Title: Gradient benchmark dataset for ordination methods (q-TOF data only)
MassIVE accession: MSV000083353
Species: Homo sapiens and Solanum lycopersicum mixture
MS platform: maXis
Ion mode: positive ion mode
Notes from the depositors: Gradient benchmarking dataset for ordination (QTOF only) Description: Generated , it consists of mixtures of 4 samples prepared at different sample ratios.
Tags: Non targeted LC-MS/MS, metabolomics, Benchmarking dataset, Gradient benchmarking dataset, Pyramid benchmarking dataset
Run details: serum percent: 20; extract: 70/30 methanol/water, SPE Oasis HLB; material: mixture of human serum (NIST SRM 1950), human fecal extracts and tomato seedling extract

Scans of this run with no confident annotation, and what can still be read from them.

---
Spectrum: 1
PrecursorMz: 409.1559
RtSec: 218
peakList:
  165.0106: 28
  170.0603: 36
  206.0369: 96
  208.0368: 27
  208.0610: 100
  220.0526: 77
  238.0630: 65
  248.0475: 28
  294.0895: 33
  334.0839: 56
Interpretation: [M+H]+ of C20H25ClN2O5; best candidate, uncertain: amlodipine, CCOC(=O)C1=C(COCCN)NC(C)=C(C(=O)OC)C1c1ccccc1Cl. (p = 0.61).
Possible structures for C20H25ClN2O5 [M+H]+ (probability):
amlodipine, CCOC(=O)C1=C(COCCN)NC(C)=C(C(=O)OC)C1c1ccccc1Cl, p=61%
something else, p=39%
Assigned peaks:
334.0839 C17H17ClNO4+ (C3H9NO lost)
294.0895 C15H17ClNO3+
248.0475 C13H11ClNO2+
238.0630 C12H13ClNO2+
220.0526 C12H11ClNO+
208.0610 C10H10NO4+
208.0368 C7H11ClNO4+
206.0369 C11H9ClNO+
170.0603 C11H8NO+
165.0106 C9H6ClO+

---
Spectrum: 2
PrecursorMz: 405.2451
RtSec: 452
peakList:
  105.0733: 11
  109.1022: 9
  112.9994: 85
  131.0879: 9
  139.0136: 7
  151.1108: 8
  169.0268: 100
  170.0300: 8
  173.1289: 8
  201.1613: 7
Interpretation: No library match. No confident formula. Fragments with one fitting formula: 173.1289 C8H17N2O2+, 139.0136 C5H3N2O3+, 109.1022 C8H13+.

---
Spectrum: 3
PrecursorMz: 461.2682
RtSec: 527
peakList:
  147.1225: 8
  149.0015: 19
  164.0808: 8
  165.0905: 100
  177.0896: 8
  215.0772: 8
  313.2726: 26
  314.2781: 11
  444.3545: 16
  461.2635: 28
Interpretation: Best ion formula, uncertain: C25H37N2O6+. (p = 0.52).
Assigned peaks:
461.2635 precursor
165.0905 C10H13O2+

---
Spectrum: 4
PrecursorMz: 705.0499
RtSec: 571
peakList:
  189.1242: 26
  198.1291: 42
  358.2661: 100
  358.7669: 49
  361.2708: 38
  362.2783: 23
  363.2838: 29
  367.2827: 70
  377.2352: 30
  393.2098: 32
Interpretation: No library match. No confident formula.

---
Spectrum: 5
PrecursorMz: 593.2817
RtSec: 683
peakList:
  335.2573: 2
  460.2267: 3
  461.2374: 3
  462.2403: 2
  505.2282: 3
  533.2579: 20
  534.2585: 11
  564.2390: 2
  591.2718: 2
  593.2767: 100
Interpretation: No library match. No confident formula. Neutral losses: C2H4O2 to 533.2579, C5H8O4 to 461.2374.

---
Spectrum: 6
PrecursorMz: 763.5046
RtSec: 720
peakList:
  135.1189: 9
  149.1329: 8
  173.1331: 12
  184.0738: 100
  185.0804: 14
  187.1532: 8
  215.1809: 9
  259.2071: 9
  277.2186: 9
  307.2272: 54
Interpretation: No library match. No confident formula. Fragments with one fitting formula: 173.1331 C13H17+, 149.1329 C11H17+.

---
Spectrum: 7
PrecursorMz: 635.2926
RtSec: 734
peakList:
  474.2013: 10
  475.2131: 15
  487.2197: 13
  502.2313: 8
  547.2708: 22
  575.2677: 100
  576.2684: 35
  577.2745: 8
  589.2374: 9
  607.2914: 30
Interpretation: Best ion formula, uncertain: C37H39N4O6+. (p = 0.52).
Assigned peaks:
607.2914 C36H39N4O5+ (CO lost)
589.2374 C36H33N2O6+ (CH6N2 lost)
575.2677 C35H35N4O4+ (C2H4O2 lost)
547.2708 C34H35N4O3+ (C3H4O3 lost)
502.2313 C36H28N3+
487.2197 C36H27N2+
474.2013 C27H28N3O5+

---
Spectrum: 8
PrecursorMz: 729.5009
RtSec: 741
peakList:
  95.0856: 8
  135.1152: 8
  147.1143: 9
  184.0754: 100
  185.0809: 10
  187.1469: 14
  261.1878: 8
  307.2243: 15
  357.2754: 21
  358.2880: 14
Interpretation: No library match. No confident formula. Fragments with one fitting formula: 95.0856 C7H11+.

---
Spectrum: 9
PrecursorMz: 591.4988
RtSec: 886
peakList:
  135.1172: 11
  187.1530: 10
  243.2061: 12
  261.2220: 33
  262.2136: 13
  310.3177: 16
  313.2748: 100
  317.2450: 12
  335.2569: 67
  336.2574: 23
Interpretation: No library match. No confident formula. Fragments with one fitting formula: 135.1172 C10H15+.
